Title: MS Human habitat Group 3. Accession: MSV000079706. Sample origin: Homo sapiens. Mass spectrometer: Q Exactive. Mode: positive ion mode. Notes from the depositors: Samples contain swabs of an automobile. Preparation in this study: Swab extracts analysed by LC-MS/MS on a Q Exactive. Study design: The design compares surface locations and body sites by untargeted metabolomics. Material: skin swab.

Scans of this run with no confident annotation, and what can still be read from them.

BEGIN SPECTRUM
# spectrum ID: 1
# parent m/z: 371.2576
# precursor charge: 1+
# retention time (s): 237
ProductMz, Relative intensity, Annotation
145.0495, 1000, 
95.0860, 880, C7H11+
81.0705, 849, C6H9+
107.0858, 806, C8H11+
109.1015, 805, C8H13+
83.0861, 718, C6H11+
93.0704, 676, C7H9+
125.0962, 665, C8H13O+
95.0497, 638, C6H7O+
139.0754, 616, C8H11O2+
END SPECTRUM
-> Tentative composition C24H35O3+.

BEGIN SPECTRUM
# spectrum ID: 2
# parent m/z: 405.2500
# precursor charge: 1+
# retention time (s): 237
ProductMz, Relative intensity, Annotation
125.0962, 1000, C8H13O+
387.2372, 805, C20H35O7+ (loss of H2O)
189.1121, 688, C9H17O4+
97.1016, 637, C7H13+
107.0859, 425, C8H11+
227.1274, 413, C12H19O4+
245.1380, 402, C12H21O5+
285.2062, 381, C16H29O4+
217.1465, 353, 
81.0705, 312, C6H9+
END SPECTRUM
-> Tentative composition C20H37O8+.

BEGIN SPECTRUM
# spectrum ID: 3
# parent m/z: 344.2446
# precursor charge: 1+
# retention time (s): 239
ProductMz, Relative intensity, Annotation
95.0860, 1000, C7H11+
76.0399, 979, C2H6NO2+
81.0705, 719, C6H9+
251.2005, 695, C16H27O2+ (loss of C2H7NO3)
109.1015, 682, C8H13+
121.1014, 532, C9H13+
107.0858, 509, C8H11+
93.0703, 481, C7H9+
326.2324, 426, C18H32NO4+ (loss of H2O)
135.1169, 416, C10H15+
END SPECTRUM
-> C18H34NO5+; most likely C18H33NO5 as [M+H]+. No structure assigned. Likely class: Carboxylic acids and derivatives.

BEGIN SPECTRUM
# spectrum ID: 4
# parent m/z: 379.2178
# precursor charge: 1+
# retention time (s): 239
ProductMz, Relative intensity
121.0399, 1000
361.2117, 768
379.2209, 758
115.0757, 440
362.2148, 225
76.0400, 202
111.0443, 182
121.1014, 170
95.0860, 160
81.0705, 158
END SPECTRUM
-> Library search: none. No formula scored well. Fragments with one fitting formula: 121.1014 C9H13+, 115.0757 C6H11O2+, 111.0443 C6H7O2+, 95.0860 C7H11+, 81.0705 C6H9+, 76.0400 C2H6NO2+.

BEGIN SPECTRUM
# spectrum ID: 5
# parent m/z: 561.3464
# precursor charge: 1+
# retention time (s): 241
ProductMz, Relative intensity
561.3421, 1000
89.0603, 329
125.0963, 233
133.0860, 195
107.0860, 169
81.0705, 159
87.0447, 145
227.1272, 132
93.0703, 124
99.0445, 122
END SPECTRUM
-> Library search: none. Candidate ion formulas, none certain: C25H53O13+ (score 0.12, explains 95%). Fragments with one fitting formula: 125.0963 C8H13O+, 107.0860 C8H11+, 99.0445 C5H7O2+, 93.0703 C7H9+, 89.0603 C4H9O2+, 87.0447 C4H7O2+, 81.0705 C6H9+. Commonly read as 89.0603 (polyethylene glycol unit), though other structures fit.

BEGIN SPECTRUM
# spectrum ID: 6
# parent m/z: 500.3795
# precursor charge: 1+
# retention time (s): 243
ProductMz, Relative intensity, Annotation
117.0913, 1000, C6H13O2+
175.1329, 462, C9H19O3+
233.1746, 184, C12H25O4+
115.0757, 176, C6H11O2+
118.0945, 77, 
483.3536, 61, C24H51O9+ (loss of NH3)
99.0809, 60, C6H11O+
176.1362, 56, 
291.2164, 54, 
101.0965, 41, C6H13O+
END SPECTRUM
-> Likely PPG (8), CC(O)COC(C)COC(C)COC(C)COC(C)COC(C)COC(C)COC(C)CO (C24H50O9, [M+NH4]+). Likely class: Organooxygen compounds.
Chance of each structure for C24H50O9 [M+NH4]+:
0.77 PPG (8), CC(O)COC(C)COC(C)COC(C)COC(C)COC(C)COC(C)COC(C)CO
0.05 OCCCOCCCOCCCOCCCOCCCOCCCOCCCOCCCO
0.04 CC(O)COC(C)COC(C)COC(C)COCC(C)OCC(C)OCC(C)OCC(C)O
0.14 none of these

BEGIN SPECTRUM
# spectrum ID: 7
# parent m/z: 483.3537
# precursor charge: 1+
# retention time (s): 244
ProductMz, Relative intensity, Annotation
117.0913, 1000, C6H13O2+
175.1329, 308, C9H19O3+
115.0756, 211, C6H11O2+
233.1782, 86, 
99.0809, 82, C6H11O+
118.0946, 74, 
97.0652, 72, C6H9O+
107.0859, 71, C8H11+
81.0704, 67, C6H9+
95.0860, 57, C7H11+
END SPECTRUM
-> Likely PPG (8), CC(O)COC(C)COC(C)COC(C)COC(C)COC(C)COC(C)COC(C)CO or a close isomer (C24H50O9, [M+H]+). Likely class: Organooxygen compounds.
Chance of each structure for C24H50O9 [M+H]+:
0.32 PPG (8), CC(O)COC(C)COC(C)COC(C)COC(C)COC(C)COC(C)COC(C)CO
0.06 CC(O)COC(C)COC(C)COC(C)COCC(C)OCC(C)OCC(C)OCC(C)O
0.62 none of these

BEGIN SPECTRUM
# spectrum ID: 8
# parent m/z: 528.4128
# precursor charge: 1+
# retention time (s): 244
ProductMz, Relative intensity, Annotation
117.0913, 1000, C6H13O2+
175.1329, 459, C9H19O3+
89.0602, 286, C4H9O2+
115.0756, 235, C6H11O2+
233.1743, 219, C12H25O4+
133.0861, 179, 
97.0652, 163, C6H9O+
125.0962, 163, C8H13O+
107.0859, 150, C8H11+
99.0444, 141, C5H7O2+
END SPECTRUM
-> C26H58NO9+; most likely C26H54O9 as [M+NH4]+. No structure assigned. A better scan would help confirm this.
Chance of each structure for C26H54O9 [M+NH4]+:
0.17 CCOCC(C)OCC(C)OCC(C)OCC(C)OCC(C)OCC(C)OCC(C)OCC(C)O
0.10 CCOC(C)COC(C)COC(C)COC(C)COC(C)COC(C)COC(C)COC(C)CO
0.73 none of these

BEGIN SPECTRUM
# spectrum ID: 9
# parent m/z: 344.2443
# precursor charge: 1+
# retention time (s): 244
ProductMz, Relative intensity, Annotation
174.0761, 1000, C7H12NO4+
156.0655, 494, C7H10NO3+
110.0604, 295, C6H8NO+
128.0707, 276, C6H10NO2+
95.0860, 204, C7H11+
76.0399, 184, C2H6NO2+
81.0705, 165, C6H9+
109.1015, 152, C8H13+
107.0858, 136, C8H11+
93.0703, 118, C7H9+
END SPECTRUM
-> C18H34NO5+; most likely C18H33NO5 as [M+H]+. No structure assigned.

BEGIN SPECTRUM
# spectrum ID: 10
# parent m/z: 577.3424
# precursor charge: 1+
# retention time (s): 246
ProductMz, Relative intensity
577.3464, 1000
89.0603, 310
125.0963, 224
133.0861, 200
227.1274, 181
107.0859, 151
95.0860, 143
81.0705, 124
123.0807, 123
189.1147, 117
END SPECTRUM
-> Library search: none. No formula scored well. Fragments with one fitting formula: 107.0859 C8H11+, 95.0860 C7H11+, 89.0603 C4H9O2+, 81.0705 C6H9+. Commonly read as 89.0603 (polyethylene glycol unit), though other structures fit.

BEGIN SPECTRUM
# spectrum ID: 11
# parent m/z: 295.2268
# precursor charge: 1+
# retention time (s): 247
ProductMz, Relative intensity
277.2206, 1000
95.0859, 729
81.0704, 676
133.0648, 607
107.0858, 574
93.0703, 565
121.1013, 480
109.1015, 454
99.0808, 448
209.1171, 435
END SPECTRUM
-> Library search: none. No formula scored well. Fragments with one fitting formula: 121.1013 C9H13+, 109.1015 C8H13+, 107.0858 C8H11+, 99.0808 C6H11O+, 95.0859 C7H11+, 93.0703 C7H9+, 81.0704 C6H9+.

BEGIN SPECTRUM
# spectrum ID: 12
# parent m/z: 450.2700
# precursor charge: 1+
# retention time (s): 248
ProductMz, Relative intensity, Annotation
227.1275, 1000, C12H19O4+
415.2326, 640, C21H35O8+ (loss of H2O + NH3)
189.1120, 517, C9H17O4+
125.0962, 504, C8H13O+
245.1380, 448, C12H21O5+
97.1004, 259, C7H13+
397.2223, 223, C21H33O7+ (loss of 2 H2O + NH3)
107.0859, 219, C8H11+
416.2362, 209, 
228.1309, 162, 
END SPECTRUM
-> Tentative composition C21H40NO9+.

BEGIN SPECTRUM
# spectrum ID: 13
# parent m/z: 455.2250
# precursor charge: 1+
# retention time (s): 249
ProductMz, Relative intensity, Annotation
455.2261, 1000, precursor
352.2843, 144, 
107.0859, 96, C8H11+
81.0704, 89, C6H9+
95.0860, 85, C7H11+
125.0962, 84, C8H13O+
93.0714, 71, 
117.0913, 70, C6H13O2+
121.1014, 68, C9H13+
89.0602, 67, C4H9O2+
END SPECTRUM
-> Ion formula C21H36NaO9+; adduct and structure open. A better scan would help confirm this.

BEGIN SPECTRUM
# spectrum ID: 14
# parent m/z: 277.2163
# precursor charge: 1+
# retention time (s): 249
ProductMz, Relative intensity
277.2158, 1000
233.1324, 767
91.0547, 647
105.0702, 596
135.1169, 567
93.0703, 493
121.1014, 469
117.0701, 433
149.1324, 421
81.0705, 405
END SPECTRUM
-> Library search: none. No formula scored well. Fragments with one fitting formula: 149.1324 C11H17+, 135.1169 C10H15+, 121.1014 C9H13+, 117.0701 C9H9+, 105.0702 C8H9+, 93.0703 C7H9+, 91.0547 C7H7+, 81.0705 C6H9+. Commonly read as 91.0547 (benzyl or tropylium), though other structures fit.

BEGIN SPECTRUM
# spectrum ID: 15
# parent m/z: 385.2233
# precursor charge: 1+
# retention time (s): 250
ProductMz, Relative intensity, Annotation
95.0860, 1000, C7H11+
125.0963, 800, C8H13O+
107.0859, 528, C8H11+
109.1015, 505, C8H13+
189.1121, 486, C9H17O4+
385.2203, 481, precursor
83.0861, 468, C6H11+
81.0705, 458, C6H9+
97.1016, 442, C7H13+
109.0652, 410, C7H9O+
END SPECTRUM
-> Tentative composition C20H33O7+. Another ion of the same compound would help confirm this.

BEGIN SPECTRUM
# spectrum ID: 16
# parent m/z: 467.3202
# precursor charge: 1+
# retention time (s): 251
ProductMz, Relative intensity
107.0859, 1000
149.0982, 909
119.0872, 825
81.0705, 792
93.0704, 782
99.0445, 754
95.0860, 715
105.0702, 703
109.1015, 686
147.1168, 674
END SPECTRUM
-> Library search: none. No formula scored well. Fragments with one fitting formula: 147.1168 C11H15+, 109.1015 C8H13+, 107.0859 C8H11+, 105.0702 C8H9+, 99.0445 C5H7O2+, 95.0860 C7H11+, 93.0704 C7H9+, 81.0705 C6H9+.

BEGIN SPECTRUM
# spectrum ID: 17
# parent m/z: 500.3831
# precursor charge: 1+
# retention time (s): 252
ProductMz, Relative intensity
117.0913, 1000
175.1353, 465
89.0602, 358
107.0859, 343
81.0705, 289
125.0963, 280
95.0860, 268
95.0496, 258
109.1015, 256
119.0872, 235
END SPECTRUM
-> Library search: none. No formula scored well. Fragments with one fitting formula: 117.0913 C6H13O2+, 109.1015 C8H13+, 107.0859 C8H11+, 95.0860 C7H11+, 95.0496 C6H7O+, 89.0602 C4H9O2+, 81.0705 C6H9+. Commonly read as 89.0602 (polyethylene glycol unit), though other structures fit.

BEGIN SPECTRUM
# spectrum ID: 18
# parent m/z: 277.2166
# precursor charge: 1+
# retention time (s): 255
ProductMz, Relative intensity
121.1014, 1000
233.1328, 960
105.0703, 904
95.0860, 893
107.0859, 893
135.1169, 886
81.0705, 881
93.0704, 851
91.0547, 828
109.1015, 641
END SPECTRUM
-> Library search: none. No formula scored well. Fragments with one fitting formula: 135.1169 C10H15+, 121.1014 C9H13+, 109.1015 C8H13+, 107.0859 C8H11+, 105.0703 C8H9+, 95.0860 C7H11+, 93.0704 C7H9+, 91.0547 C7H7+, 81.0705 C6H9+. Commonly read as 91.0547 (benzyl or tropylium), though other structures fit.

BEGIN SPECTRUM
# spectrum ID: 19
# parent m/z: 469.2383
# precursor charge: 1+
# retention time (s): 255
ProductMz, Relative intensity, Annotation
469.2404, 1000, precursor
87.0446, 429, C4H7O2+
125.0962, 374, C8H13O+
107.0859, 363, C8H11+
133.1013, 273, 
109.1016, 265, C8H13+
81.0705, 257, C6H9+
95.0860, 240, C7H11+
93.0704, 236, C7H9+
119.0857, 234, C9H11+
END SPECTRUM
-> Tentative composition C22H38NaO9+.

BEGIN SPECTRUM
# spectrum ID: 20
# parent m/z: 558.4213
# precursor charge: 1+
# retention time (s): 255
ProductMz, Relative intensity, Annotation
117.0912, 1000, C6H13O2+
175.1328, 489, C9H19O3+
233.1746, 174, C12H25O4+
115.0756, 145, C6H11O2+
118.0945, 78, 
99.0808, 59, C6H11O+
176.1362, 53, 
291.2164, 51, C15H31O5+
101.0965, 50, C6H13O+
541.3939, 33, 
END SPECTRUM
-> [M+NH4]+ of C27H56O10; best candidate, uncertain: PPG (9), CC(O)COC(C)COC(C)COC(C)COC(C)COC(C)COC(C)COC(C)COC(C)CO. Likely class: Organooxygen compounds.
Chance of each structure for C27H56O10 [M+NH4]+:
0.67 PPG (9), CC(O)COC(C)COC(C)COC(C)COC(C)COC(C)COC(C)COC(C)COC(C)CO
0.33 none of these

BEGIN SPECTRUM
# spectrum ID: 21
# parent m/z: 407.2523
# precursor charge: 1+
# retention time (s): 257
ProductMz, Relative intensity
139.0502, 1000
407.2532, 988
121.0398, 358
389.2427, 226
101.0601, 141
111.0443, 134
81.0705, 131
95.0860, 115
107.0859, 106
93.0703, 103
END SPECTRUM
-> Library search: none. Candidate ion formulas, none certain: C22H35N2O5+ (score 0.61, explains 89%). The first would be C22H34N2O5 as [M+H]+. Assuming C22H35N2O5+: fragment formulas: 389.2427 C22H33N2O4+, 139.0502 C6H7N2O2+, 121.0398 C6H5N2O+, 111.0443 C6H7O2+, 107.0859 C8H11+, 101.0601 C5H9O2+, 95.0860 C7H11+, 93.0703 C7H9+, 81.0705 C6H9+. Neutral losses: H2O to 389.2427.

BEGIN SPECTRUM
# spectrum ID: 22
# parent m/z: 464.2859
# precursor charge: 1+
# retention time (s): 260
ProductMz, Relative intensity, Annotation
149.0618, 1000, 
149.0254, 506, 
89.0602, 412, C4H9O2+
429.2491, 395, C22H37O8+ (loss of H2O + NH3)
193.0859, 296, C11H13O3+
81.0705, 292, C6H9+
125.0963, 286, C8H13O+
227.1273, 281, C12H19O4+
107.0871, 271, 
229.1470, 266, C15H19NO+•
END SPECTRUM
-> Tentative composition C22H42NO9+.

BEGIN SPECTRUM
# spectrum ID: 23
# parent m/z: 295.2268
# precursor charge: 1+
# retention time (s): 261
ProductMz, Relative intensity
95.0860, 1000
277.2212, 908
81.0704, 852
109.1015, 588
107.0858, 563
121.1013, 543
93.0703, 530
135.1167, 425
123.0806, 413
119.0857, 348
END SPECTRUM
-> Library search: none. No formula scored well. Fragments with one fitting formula: 135.1167 C10H15+, 121.1013 C9H13+, 119.0857 C9H11+, 109.1015 C8H13+, 107.0858 C8H11+, 95.0860 C7H11+, 93.0703 C7H9+, 81.0704 C6H9+.

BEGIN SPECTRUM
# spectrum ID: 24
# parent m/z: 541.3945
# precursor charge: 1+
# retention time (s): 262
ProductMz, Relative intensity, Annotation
117.0912, 1000, C6H13O2+
175.1328, 307, C9H19O3+
115.0756, 217, C6H11O2+
99.0808, 101, C6H11O+
233.1741, 87, C12H25O4+
118.0944, 67, 
89.0602, 63, C4H9O2+
447.3456, 62, 
101.0964, 58, C6H13O+
81.0704, 55, C6H9+
END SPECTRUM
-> [M+H]+ of C27H56O10; best candidate, uncertain: PPG (9), CC(O)COC(C)COC(C)COC(C)COC(C)COC(C)COC(C)COC(C)COC(C)CO. Likely class: Organooxygen compounds.
Chance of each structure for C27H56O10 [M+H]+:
0.65 PPG (9), CC(O)COC(C)COC(C)COC(C)COC(C)COC(C)COC(C)COC(C)COC(C)CO
0.35 none of these

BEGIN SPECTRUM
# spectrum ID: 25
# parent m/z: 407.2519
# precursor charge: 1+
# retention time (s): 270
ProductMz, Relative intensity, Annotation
407.2531, 1000, precursor
139.0501, 847, C6H7N2O2+
121.0398, 631, C6H5N2O+
389.2434, 329, C22H33N2O4+ (loss of H2O)
81.0704, 178, C6H9+
95.0860, 155, C7H11+
107.0858, 122, C8H11+
109.1014, 109, C8H13+
390.2465, 109, 
127.1118, 101, C8H15O+
END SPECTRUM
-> Tentative composition C22H35N2O5+. A better scan would help confirm this.
Chance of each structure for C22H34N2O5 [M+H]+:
0.11 O=C(O)CCCCCCCCCCCCCCC(=O)Nc1ncccc1C(=O)O (in silico)
0.89 none of these

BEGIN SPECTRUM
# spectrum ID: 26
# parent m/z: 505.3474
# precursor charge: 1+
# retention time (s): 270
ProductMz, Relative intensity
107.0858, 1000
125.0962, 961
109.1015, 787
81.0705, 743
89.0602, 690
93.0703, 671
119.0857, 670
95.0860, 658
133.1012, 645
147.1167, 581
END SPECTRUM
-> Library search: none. Candidate ion formulas, none certain: C25H49N2O8+ (score 0.33, explains 100%). Fragments with one fitting formula: 147.1167 C11H15+, 119.0857 C9H11+, 109.1015 C8H13+, 107.0858 C8H11+, 95.0860 C7H11+, 93.0703 C7H9+, 89.0602 C4H9O2+, 81.0705 C6H9+. Commonly read as 89.0602 (polyethylene glycol unit), though other structures fit.

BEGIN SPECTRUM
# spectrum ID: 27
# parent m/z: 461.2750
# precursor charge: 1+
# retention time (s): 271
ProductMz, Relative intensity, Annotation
215.1276, 1000, C11H19O4+
111.0443, 625, C6H7O2+
129.0547, 590, C6H9O3+
443.2639, 484, C23H39O8+ (loss of H2O)
147.0651, 393, C6H11O4+
101.0601, 391, C5H9O2+
83.0861, 333, C6H11+
315.2161, 256, C17H31O5+
229.1431, 220, C12H21O4+
211.1325, 179, C12H19O3+
END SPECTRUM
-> C23H41O9+; most likely C23H40O9 as [M+H]+. No structure assigned.

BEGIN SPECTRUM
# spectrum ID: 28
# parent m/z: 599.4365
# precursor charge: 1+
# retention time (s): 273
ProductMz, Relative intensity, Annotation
117.0912, 1000, C6H13O2+
175.1328, 324, C9H19O3+
115.0756, 188, C6H11O2+
233.1745, 90, C12H25O4+
118.0945, 78, 
99.0809, 76, C6H11O+
101.0964, 51, C6H13O+
157.1222, 38, 
97.0652, 36, 
447.3461, 35, 
END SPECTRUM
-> [M+H]+ of C30H62O11; best candidate, uncertain: PPG (10), CC(O)COC(C)COC(C)COC(C)COC(C)COC(C)COC(C)COC(C)COC(C)COC(C)CO. Likely class: Organooxygen compounds.
Chance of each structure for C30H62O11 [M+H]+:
0.51 PPG (10), CC(O)COC(C)COC(C)COC(C)COC(C)COC(C)COC(C)COC(C)COC(C)COC(C)CO
0.09 CC(O)COC(C)COC(C)COC(C)COC(C)COCC(C)OCC(C)OCC(C)OCC(C)OCC(C)O
0.40 none of these

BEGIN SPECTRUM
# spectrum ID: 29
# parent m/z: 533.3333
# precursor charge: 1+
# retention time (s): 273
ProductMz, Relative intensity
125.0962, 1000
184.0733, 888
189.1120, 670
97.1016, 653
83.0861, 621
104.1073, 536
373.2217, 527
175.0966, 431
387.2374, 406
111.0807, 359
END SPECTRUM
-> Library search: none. Candidate ion formulas, none certain: C28H45N4O6+ (score 0.31, explains 100%); C26H50N2O7P+ (score 0.16, explains 100%). Fragments with one fitting formula: 111.0807 C7H11O+, 104.1073 C5H14NO+, 97.1016 C7H13+, 83.0861 C6H11+. Commonly read as 104.1073 (choline), though other structures fit.

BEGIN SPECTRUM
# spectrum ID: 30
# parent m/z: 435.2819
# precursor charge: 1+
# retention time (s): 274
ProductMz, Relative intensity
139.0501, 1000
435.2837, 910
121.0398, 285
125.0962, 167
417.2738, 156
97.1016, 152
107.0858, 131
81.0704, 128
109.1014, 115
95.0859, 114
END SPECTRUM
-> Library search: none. No formula scored well. Neutral losses: H2O to 417.2738. Fragments with one fitting formula: 139.0501 C6H7N2O2+, 109.1014 C8H13+, 107.0858 C8H11+, 97.1016 C7H13+, 95.0859 C7H11+, 81.0704 C6H9+.

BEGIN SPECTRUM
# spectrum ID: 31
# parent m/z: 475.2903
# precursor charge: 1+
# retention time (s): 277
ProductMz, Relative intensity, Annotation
115.0756, 1000, C6H11O2+
475.2865, 418, precursor
97.0652, 82, C6H9O+
116.0789, 76, 
229.1432, 66, C12H21O4+
247.1532, 23, 
125.0962, 20, 
133.0860, 19, 
107.0859, 18, 
447.3463, 18, 
END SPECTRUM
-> Ion formula C24H43O9+; adduct and structure open. A better scan would help confirm this.

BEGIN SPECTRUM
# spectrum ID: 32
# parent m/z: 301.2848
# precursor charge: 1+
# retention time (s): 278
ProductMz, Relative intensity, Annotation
240.2319, 1000, C15H30NO+ (loss of C2H7NO)
241.2352, 203, 
301.2845, 112, precursor
183.1742, 20, 
242.2381, 13, 
95.0860, 11, 
END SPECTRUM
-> Likely lauramidopropyl dimethylamine oxide, CCCCCCCCCCCC(=O)NCCC[N+](C)(C)[O-] or a close isomer (C17H36N2O2, [M+H]+). Likely class: Fatty Acyls.
Chance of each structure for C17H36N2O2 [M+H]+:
0.76 lauramidopropyl dimethylamine oxide, CCCCCCCCCCCC(=O)NCCC[N+](C)(C)[O-]
0.24 none of these

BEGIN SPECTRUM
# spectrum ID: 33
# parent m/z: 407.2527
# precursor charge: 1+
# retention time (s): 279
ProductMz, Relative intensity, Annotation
121.0398, 1000, C6H5N2O+
407.2536, 640, precursor
389.2431, 628, C22H33N2O4+ (loss of H2O)
390.2458, 205, 
111.0443, 130, C6H7O2+
101.0601, 113, C5H9O2+
139.0501, 102, C6H7N2O2+
122.0433, 68, 
129.0547, 62, C6H9O3+
121.1012, 58, C9H13+
END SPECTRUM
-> Tentative composition C22H35N2O5+. A better scan would help confirm this.
Chance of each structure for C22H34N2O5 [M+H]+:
0.11 O=C(O)CCCCCCCCCCCCCCC(=O)Nc1ncccc1C(=O)O (in silico)
0.89 none of these

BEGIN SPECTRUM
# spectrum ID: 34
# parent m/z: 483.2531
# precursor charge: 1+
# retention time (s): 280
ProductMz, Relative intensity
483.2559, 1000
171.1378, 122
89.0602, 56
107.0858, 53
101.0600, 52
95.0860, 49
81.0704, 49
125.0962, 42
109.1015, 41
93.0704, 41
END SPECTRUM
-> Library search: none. No formula scored well. Fragments with one fitting formula: 109.1015 C8H13+, 107.0858 C8H11+, 101.0600 C5H9O2+, 95.0860 C7H11+, 93.0704 C7H9+, 89.0602 C4H9O2+, 81.0704 C6H9+. Commonly read as 89.0602 (polyethylene glycol unit), though other structures fit.
